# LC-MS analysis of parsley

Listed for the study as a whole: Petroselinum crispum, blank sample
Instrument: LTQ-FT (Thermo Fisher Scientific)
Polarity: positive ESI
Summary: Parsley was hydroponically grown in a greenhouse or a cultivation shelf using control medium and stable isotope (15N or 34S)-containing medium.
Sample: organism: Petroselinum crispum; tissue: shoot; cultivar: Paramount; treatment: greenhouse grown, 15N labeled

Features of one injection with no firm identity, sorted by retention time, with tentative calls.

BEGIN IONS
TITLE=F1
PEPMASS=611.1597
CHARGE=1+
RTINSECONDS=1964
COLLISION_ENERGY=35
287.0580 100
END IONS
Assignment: Tentative composition C27H31O16+. A better scan would help confirm this.

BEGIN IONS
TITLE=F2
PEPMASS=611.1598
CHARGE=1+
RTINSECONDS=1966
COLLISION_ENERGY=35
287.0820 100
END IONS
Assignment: Tentative composition C27H31O16+. A better scan would help confirm this. Much of the strong signal is not assigned to this ion.

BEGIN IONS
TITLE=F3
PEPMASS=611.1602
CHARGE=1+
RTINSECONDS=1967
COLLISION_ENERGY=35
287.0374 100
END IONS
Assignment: Tentative composition C27H31O16+. A better scan would help confirm this.
